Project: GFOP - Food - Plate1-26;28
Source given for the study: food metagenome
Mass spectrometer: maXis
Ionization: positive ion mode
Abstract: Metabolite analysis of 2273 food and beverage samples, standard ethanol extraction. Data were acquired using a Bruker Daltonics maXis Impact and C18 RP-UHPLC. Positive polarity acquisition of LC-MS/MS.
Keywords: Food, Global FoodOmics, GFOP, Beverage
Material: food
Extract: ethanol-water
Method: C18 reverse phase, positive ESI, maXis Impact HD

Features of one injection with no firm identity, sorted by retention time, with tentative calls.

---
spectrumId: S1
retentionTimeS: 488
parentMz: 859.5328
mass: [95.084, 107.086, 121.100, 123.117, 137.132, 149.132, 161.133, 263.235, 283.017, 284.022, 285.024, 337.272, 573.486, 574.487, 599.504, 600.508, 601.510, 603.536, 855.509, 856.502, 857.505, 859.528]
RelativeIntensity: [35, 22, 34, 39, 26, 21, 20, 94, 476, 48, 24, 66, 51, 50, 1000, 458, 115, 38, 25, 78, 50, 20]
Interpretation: Tentatively the lipid PI 36:4 (C45H79O13P, [M+H]+). Estimated probability 0.59.
Peak formulas, by exact mass: 859.528 = C45H80O13P+ precursor | 599.504 = C39H67O4+ | 573.486 = C37H65O4+ | 337.272 = C21H37O3+ | 283.017 = C8H12O9P+ | 263.235 = C18H31O+

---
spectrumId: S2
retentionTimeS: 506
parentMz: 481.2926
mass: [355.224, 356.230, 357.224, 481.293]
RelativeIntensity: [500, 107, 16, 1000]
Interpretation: Ion C28H42NaO5+, likely [M+Na]+ of C28H42O5; structure open. Estimated probability 0.79.
Possible structures for C28H42O5 [M+Na]+ (probability): 0.30 Chaxine B, CC(C)C(C)C=CC(C)C1CCC2C(=CC(=O)OC3(C)CCC(O)CC3=O)C(=O)CCC21C | 0.03 CC(C)C(C)C=CC(C)C1CCC2C(=CC(=O)OC3CCC(C)(O)C(=O)C3)C(=O)CCC21C | 0.67 something else

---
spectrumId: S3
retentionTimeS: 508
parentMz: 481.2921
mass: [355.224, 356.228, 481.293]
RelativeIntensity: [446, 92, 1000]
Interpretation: Ion C28H42NaO5+, likely [M+Na]+ of C28H42O5; structure open. Estimated probability 0.79.
Possible structures for C28H42O5 [M+Na]+ (probability): 0.30 Chaxine B, CC(C)C(C)C=CC(C)C1CCC2C(=CC(=O)OC3(C)CCC(O)CC3=O)C(=O)CCC21C | 0.03 CC(C)C(C)C=CC(C)C1CCC2C(=CC(=O)OC3CCC(C)(O)C(=O)C3)C(=O)CCC21C | 0.67 something else

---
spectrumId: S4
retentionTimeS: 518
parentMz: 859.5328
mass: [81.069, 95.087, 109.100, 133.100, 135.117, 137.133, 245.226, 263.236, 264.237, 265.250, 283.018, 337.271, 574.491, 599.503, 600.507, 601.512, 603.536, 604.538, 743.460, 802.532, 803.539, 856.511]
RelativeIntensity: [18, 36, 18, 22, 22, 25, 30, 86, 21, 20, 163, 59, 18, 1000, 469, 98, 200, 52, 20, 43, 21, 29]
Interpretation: Tentatively the lipid PI 36:4 (C45H79O13P, [M+H]+). Estimated probability 0.59.
Peak formulas, by exact mass: 603.536 = C39H71O4+ | 599.503 = C39H67O4+ | 337.271 = C21H37O3+ | 283.018 = C8H12O9P+ | 263.236 = C18H31O+

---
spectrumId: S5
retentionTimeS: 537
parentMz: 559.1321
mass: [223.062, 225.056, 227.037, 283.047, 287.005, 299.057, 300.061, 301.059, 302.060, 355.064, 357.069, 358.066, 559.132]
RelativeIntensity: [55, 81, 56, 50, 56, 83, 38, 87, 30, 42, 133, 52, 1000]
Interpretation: Likely siloxane background ion. This scan alone may not settle the call. Estimated probability 0.92.

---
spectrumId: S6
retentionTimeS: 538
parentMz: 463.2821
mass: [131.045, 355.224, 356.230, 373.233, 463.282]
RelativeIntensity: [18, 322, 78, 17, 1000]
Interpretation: Ion C28H40NaO4+, likely [M+Na]+ of C28H40O4; structure open. Estimated probability 0.76.
Possible structures for C28H40O4 [M+Na]+ (probability): 0.48 Jiangxienone, CC(C)C(C)C=CC(C)C1CCC2C(=CC(=O)OC3(C)CCC=CC3=O)C(=O)CCC21C | 0.52 something else
Peak formulas, by exact mass: 463.282 = C28H40NaO4+ precursor | 131.045 = C7H8NaO+

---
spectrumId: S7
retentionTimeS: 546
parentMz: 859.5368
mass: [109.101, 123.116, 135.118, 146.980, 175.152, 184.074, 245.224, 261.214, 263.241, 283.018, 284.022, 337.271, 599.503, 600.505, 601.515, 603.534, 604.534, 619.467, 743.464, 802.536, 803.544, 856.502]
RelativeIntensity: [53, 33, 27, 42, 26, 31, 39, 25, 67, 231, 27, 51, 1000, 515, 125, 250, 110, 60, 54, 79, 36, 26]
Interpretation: Tentatively the lipid PI 36:4 (C45H79O13P, [M+H]+). Estimated probability 0.58.
Peak formulas, by exact mass: 603.534 = C39H71O4+ | 601.515 = C39H69O4+ | 599.503 = C39H67O4+ | 337.271 = C21H37O3+ | 283.018 = C8H12O9P+ | 109.101 = C8H13+

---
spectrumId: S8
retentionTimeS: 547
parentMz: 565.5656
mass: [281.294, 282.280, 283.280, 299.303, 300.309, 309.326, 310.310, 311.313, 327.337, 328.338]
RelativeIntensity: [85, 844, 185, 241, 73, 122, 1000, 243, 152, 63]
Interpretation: Tentatively N-[2-(hexadecanoylamino)ethyl]octadecanamide, CCCCCCCCCCCCCCCCCC(=O)NCCNC(=O)CCCCCCCCCCCCCCC or a related isomer (C36H72N2O2, [M+H]+). Class: Fatty Acyls. Estimated probability 0.52.
Possible structures for C36H72N2O2 [M+H]+ (probability): 0.43 N-[2-(hexadecanoylamino)ethyl]octadecanamide, CCCCCCCCCCCCCCCCCC(=O)NCCNC(=O)CCCCCCCCCCCCCCC | 0.57 something else
Peak formulas, by exact mass: 327.337 = C20H43N2O+ | 310.310 = C20H40NO+ | 309.326 = C20H41N2+ | 299.303 = C18H39N2O+ | 282.280 = C18H36NO+ | 281.294 = C18H37N2+

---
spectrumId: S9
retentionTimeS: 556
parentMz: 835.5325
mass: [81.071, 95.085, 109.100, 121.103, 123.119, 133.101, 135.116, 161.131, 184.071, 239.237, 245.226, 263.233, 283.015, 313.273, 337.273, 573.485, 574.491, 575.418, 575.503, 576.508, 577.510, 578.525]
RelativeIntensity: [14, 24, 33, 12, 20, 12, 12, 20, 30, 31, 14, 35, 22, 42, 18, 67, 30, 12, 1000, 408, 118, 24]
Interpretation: Tentatively the lipid PI 34:2 (C43H79O13P, [M+H]+). Estimated probability 0.64.
Peak formulas, by exact mass: 575.503 = C37H67O4+ | 573.485 = C37H65O4+ | 313.273 = C19H37O3+

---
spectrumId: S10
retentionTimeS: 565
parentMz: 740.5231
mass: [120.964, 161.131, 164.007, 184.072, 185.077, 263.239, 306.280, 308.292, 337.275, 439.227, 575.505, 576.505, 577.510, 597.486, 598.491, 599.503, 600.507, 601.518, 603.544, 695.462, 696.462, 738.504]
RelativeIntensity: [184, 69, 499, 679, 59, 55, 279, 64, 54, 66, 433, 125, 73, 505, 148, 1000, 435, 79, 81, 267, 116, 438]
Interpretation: Ion formula probably C41H75NO8P+. Class: Glycerophospholipids. Estimated probability 0.84.
Peak formulas, by exact mass: 696.462 = C38H67NO8P+ (loss of C3H8) | 695.462 = C39H68O8P+ (loss of C2H7N) | 601.518 = C39H69O4+ | 599.503 = C39H67O4+ | 575.505 = C37H67O4+ | 308.292 = C20H38NO+ | 306.280 = C20H36NO+ | 184.072 = C5H15NO4P+ | 161.131 = C12H17+

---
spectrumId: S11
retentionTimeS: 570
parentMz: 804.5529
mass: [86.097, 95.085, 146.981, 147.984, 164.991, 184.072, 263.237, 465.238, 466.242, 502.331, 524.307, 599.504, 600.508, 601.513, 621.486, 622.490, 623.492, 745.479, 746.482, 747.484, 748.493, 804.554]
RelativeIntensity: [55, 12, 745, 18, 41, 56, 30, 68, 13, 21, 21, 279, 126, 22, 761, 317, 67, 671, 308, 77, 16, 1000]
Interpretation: Tentatively the lipid PC 36:4 (C44H80NO8P, [M+Na]+). Estimated probability 0.60.
Peak formulas, by exact mass: 804.554 = C44H80NNaO8P+ precursor | 745.479 = C41H71NaO8P+ (loss of C3H9N) | 164.991 = C2H7NaO5P+ | 146.981 = C2H5NaO4P+ | 86.097 = C5H12N+

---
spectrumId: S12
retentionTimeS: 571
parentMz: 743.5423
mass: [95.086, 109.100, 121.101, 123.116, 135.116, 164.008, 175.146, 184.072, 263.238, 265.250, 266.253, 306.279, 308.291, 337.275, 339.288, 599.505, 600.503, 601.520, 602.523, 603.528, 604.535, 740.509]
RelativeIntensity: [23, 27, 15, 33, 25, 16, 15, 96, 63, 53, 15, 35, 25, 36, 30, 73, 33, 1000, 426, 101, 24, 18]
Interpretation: Ion formula probably C41H77NO8P+. What was isolated is the M+1 isotope of that ion. Estimated probability 0.75.

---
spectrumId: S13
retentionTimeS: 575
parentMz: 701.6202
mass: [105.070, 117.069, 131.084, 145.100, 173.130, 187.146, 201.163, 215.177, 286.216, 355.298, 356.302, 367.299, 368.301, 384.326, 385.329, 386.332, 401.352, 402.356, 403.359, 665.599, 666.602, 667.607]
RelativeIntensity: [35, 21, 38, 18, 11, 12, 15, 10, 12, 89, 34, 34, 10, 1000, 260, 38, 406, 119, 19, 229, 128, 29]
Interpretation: Ion formula probably C44H81N2O4+. Estimated probability 0.67.
Possible structures for C44H80N2O4 [M+H]+ (probability): 0.28 CCCCCCC(O)CCCCCCCCCCC(=O)NCc1cccc(CNC(=O)CCCCCCCCCCC(O)CCCCCC)c1 | 0.17 CCCCCCC(O)CCCCCCCCCCC(=O)NCc1ccc(CNC(=O)CCCCCCCCCCC(O)CCCCCC)cc1 | 0.03 CCCCCCCC(O)CCCCCCCCCC(=O)NCc1cccc(CNC(=O)CCCCCCCCCC(O)CCCCCCC)c1 | 0.52 something else
Peak formulas, by exact mass: 665.599 = C44H77N2O2+ (loss of 2 H2O) | 401.352 = C26H45N2O+ | 384.326 = C26H42NO+ | 355.298 = C25H39O+

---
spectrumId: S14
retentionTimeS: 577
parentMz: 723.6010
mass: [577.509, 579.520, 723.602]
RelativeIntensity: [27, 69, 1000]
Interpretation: Ion formula probably C46H79N2O4+. This scan alone may not settle the call. Estimated probability 0.70.
Peak formulas, by exact mass: 723.602 = C46H79N2O4+ precursor | 579.520 = C39H67N2O+

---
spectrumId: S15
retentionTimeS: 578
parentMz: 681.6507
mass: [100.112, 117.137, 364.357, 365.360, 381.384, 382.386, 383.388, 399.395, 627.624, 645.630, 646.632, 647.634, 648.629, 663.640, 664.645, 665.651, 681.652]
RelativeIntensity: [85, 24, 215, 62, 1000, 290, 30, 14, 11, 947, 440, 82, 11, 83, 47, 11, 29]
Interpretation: Tentatively CCCCCCC(O)CCCCCCCCCCC(=O)NCCCCCCNC(=O)CCCCCCCCCCC(O)CCCCCC or a related isomer (C42H84N2O4, [M+H]+). Class: Fatty Acyls. Estimated probability 0.51.
Possible structures for C42H84N2O4 [M+H]+ (probability): 0.51 CCCCCCC(O)CCCCCCCCCCC(=O)NCCCCCCNC(=O)CCCCCCCCCCC(O)CCCCCC | 0.04 CCCCCCCCC(O)CCCCCCCCC(=O)NCCCCCCNC(=O)CCCCCCCCC(O)CCCCCCCC | 0.45 something else
Peak formulas, by exact mass: 681.652 = C42H85N2O4+ precursor | 663.640 = C42H83N2O3+ (loss of H2O) | 645.630 = C42H81N2O2+ (loss of 2 H2O) | 381.384 = C24H49N2O+ | 364.357 = C24H46NO+ | 100.112 = C6H14N+

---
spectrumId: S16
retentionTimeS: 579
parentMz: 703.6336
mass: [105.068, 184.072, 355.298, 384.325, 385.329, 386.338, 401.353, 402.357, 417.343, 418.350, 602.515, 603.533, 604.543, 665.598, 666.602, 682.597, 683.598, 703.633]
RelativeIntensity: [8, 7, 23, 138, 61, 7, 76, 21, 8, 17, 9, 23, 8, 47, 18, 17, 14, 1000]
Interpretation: Tentatively CCCCCCCCC=CCCCCCCCC(=O)OCC(CN1CCN(C)CC1)OC(=O)CCCCCCCC=CCCCCCCCC or a related isomer (C44H82N2O4, [M+H]+). This scan alone may not settle the call. Estimated probability 0.66.
Possible structures for C44H82N2O4 [M+H]+ (probability): 0.66 CCCCCCCCC=CCCCCCCCC(=O)OCC(CN1CCN(C)CC1)OC(=O)CCCCCCCC=CCCCCCCCC | 0.34 something else
Peak formulas, by exact mass: 703.633 = C44H83N2O4+ precursor | 604.543 = C42H70NO+ (loss of C2H13NO3) | 603.533 = C39H71O4+ | 602.515 = C38H68NO4+ | 417.343 = C26H45N2O2+ | 401.353 = C26H45N2O+ | 386.338 = C26H44NO+ | 384.325 = C26H42NO+ | 355.298 = C25H39O+ | 105.068 = C8H9+

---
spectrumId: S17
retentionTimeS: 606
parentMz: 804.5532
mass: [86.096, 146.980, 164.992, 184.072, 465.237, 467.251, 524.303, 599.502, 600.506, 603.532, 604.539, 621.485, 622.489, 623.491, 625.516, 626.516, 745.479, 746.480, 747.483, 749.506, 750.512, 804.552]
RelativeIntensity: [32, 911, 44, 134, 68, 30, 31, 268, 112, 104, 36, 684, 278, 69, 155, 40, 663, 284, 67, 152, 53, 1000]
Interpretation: Tentatively the lipid PC 36:4 (C44H80NO8P, [M+Na]+). Estimated probability 0.59.
Peak formulas, by exact mass: 804.552 = C44H80NNaO8P+ precursor | 745.479 = C41H71NaO8P+ (loss of C3H9N) | 146.980 = C2H5NaO4P+

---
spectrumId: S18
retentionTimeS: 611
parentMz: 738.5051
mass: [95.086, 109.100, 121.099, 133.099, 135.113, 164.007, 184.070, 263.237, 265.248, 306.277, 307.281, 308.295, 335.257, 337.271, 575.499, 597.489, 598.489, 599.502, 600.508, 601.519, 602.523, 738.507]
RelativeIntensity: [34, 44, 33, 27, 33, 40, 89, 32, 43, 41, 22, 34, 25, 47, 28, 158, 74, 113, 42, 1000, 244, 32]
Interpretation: Ion formula probably C39H74NNaO8P+. Class: Glycerophospholipids. Estimated probability 0.86.
Peak formulas, by exact mass: 738.507 = C39H74NNaO8P+ precursor | 601.519 = C37H70NaO4+ | 599.502 = C37H68NaO4+ | 109.100 = C8H13+

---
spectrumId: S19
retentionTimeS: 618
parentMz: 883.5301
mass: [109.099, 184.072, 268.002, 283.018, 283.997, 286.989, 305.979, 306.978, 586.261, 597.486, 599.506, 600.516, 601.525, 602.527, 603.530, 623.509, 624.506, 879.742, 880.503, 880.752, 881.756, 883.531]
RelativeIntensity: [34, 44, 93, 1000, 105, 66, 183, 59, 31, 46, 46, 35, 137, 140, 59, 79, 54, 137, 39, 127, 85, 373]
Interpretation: Likely the lipid PI 36:3 (C45H81O13P, [M+Na]+). Estimated probability 0.87.

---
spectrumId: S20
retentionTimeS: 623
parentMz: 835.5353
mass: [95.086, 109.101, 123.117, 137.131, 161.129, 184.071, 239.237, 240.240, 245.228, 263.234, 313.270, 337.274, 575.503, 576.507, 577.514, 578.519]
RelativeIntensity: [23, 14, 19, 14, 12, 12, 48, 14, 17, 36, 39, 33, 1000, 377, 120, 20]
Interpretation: Tentatively the lipid PI 34:2 (C43H79O13P, [M+H]+). Estimated probability 0.64.
Peak formulas, by exact mass: 575.503 = C37H67O4+ | 239.237 = C16H31O+

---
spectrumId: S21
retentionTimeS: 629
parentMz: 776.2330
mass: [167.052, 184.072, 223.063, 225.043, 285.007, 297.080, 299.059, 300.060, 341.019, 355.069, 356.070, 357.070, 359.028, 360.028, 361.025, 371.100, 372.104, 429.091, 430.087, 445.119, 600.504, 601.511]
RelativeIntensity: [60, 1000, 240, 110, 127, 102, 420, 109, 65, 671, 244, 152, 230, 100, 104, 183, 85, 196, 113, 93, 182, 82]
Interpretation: Likely siloxane background ion. Estimated probability 0.95.

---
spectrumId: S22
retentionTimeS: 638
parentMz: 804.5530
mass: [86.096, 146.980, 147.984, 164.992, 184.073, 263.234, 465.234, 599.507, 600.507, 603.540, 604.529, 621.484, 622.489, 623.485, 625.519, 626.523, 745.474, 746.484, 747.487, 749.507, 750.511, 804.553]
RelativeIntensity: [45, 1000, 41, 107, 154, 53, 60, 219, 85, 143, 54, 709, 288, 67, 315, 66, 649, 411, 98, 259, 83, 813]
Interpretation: Tentatively the lipid PC 36:4 (C44H80NO8P, [M+Na]+). Estimated probability 0.59.
Peak formulas, by exact mass: 804.553 = C44H80NNaO8P+ precursor | 745.474 = C41H71NaO8P+ (loss of C3H9N) | 146.980 = C2H5NaO4P+ | 86.096 = C5H12N+
